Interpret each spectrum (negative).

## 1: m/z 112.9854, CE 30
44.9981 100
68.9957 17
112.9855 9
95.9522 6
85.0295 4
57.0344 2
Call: The ion is C2F3O2-. Some main peaks are unassigned, so the spectrum may be mixed. Elutes at 6.1 min.

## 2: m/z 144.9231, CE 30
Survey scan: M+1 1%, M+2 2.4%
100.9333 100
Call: Reads as inorganic or metal-containing ion. A better scan would help confirm this. Elutes at 6.1 min.

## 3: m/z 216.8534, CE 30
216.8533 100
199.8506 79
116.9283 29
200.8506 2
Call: Reads as inorganic or metal-containing ion. Elutes at 6.2 min.

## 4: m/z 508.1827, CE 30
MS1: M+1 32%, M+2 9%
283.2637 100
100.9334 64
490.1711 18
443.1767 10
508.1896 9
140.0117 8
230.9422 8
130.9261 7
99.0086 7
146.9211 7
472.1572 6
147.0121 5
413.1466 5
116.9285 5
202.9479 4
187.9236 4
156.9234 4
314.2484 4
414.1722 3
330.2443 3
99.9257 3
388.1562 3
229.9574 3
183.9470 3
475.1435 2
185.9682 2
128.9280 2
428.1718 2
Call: Neutral losses: H2O to 490.1711. No confident formula. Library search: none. Elutes at 6.2 min.

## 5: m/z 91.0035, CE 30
44.9981 100 [CHO2- (CH2O2 lost)]
Call: Ion formula probably C2H3O4-. A better scan would help confirm this. Elutes at 6.2 min.

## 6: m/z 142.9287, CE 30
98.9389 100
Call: Reads as inorganic or metal-containing ion. A better scan would help confirm this. Elutes at 6.2 min.

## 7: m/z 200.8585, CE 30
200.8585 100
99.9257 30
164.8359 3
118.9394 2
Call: Reads as inorganic or metal-containing ion. A better scan would help confirm this. Elutes at 6.2 min.

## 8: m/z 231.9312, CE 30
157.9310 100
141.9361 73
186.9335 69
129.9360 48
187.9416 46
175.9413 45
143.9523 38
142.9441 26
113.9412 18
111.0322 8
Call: Reads as inorganic or metal-containing ion. Elutes at 6.2 min.

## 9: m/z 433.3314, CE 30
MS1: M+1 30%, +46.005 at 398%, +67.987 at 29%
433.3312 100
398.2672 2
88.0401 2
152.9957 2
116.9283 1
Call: The ion is C27H45O4-. A better scan would help confirm this. Elutes at 6.2 min.

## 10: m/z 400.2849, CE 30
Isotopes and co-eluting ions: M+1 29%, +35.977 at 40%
116.0714 100 [C5H10NO2-]
400.2845 47 [precursor]
114.0922 7 [C6H12NO-]
Call: Tentatively the lipid FA 20:5 amide of valine (C25H39NO3, [M-H]-). Elutes at 6.2 min.

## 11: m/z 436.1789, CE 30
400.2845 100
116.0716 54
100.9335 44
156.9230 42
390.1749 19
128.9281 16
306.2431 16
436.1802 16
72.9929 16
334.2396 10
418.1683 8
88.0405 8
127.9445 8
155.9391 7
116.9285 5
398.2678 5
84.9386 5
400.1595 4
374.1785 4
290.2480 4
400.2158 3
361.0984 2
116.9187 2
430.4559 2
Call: No confident formula. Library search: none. The spectrum may be mixed. Elutes at 6.2 min.

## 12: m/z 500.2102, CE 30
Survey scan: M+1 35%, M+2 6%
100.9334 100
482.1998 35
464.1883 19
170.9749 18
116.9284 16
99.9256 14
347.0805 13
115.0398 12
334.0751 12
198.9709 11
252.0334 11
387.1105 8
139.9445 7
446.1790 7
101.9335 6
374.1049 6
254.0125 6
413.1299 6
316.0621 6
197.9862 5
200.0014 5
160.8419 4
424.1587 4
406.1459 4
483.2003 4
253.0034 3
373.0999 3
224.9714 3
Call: Neutral losses: H2O to 482.1998, 2 H2O to 464.1883. No confident formula. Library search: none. Elutes at 6.2 min.

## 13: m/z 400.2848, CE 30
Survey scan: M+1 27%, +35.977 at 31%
116.0715 100 [C5H10NO2-]
117.0751 21
124.0075 9
114.0924 7 [C6H12NO-]
400.2825 2 [precursor]
Call: Tentatively the lipid FA 20:5 amide of valine (C25H39NO3, [M-H]-). Elutes at 6.2 min.

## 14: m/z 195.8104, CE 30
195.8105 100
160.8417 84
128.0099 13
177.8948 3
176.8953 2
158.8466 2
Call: Reads as inorganic or metal-containing ion. A better scan would help confirm this. Elutes at 6.2 min.

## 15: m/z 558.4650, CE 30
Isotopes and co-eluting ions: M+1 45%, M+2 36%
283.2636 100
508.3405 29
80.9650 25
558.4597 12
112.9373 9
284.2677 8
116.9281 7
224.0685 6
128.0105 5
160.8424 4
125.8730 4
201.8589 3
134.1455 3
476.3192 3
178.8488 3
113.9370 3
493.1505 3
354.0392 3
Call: Ranked ion formulas (unconfirmed): C33H65ClNO3-, score 0.14. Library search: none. Elutes at 6.2 min.

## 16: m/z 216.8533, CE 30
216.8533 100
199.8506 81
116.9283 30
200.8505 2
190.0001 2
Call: Reads as inorganic or metal-containing ion. Elutes at 6.2 min.

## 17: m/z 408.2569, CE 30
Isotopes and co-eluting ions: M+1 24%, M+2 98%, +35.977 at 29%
148.0434 100 [C5H10NO2S-]
408.2552 81 [precursor]
360.2533 36 [C22H34NO3- (CH4S lost)]
316.2637 12 [C21H34NO- (C2H4O2S lost)]
302.2481 11 [C20H32NO-]
364.2740 8
74.0247 6 [C2H4NO2-]
363.2726 5
345.2600 3
346.2625 3
116.0713 3
233.2265 2
259.2069 2
Call: Tentatively the lipid FA 18:3 amide of methionine (C23H39NO3S, [M-H]-). Elutes at 6.2 min.

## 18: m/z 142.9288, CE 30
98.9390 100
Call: Reads as inorganic or metal-containing ion. A better scan would help confirm this. Elutes at 6.2 min.

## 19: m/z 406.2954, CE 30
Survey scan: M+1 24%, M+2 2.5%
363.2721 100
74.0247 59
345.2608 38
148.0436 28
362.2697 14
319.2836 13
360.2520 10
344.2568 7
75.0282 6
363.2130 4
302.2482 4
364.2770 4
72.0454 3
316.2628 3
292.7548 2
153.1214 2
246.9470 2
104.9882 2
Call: Ion formula probably C24H40NO4-. Some main peaks are unassigned, so the spectrum may be mixed. Elutes at 6.2 min.

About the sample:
Species: Mus musculus
MS platform: Thermo Orbitrap Exploris 120
Dose: 0 mg/kg
Extract: 80% methanol-water
Time: 8 weeks
Strain: C57BL/6J
Material: ileal contents
Treatment: saline control (gavage)
Dataset: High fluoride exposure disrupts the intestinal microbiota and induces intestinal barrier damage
